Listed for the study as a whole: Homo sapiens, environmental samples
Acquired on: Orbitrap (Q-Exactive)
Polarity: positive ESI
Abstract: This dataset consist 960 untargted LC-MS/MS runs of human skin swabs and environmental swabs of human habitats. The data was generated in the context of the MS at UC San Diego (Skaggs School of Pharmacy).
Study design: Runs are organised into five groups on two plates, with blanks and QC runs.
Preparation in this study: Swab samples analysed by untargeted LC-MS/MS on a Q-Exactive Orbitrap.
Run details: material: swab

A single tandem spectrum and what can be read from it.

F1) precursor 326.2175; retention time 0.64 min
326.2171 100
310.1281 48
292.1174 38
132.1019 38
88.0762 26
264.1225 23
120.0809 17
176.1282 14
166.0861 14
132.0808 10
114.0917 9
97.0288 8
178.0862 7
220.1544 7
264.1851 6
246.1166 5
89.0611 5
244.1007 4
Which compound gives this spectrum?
Tentative composition C14H32NO7+. This ion alone may not settle the call.
Peaks:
- m/z 88.0762 C4H10NO+
- m/z 97.0288 C5H5O2+
- m/z 114.0917 C6H12NO+
- m/z 120.0809 C8H10N+
- m/z 132.0808 C9H10N+ loss of C5H22O7
- m/z 132.1019 C6H14NO2+ loss of C8H18O5
- m/z 166.0861 C9H12NO2+ loss of C5H20O5
- m/z 176.1282 C8H18NO3+ loss of C6H14O4
- m/z 178.0862 C10H12NO2+ loss of C4H20O5
- m/z 220.1544 C10H22NO4+ loss of C4H10O3
- m/z 326.2171 precursor
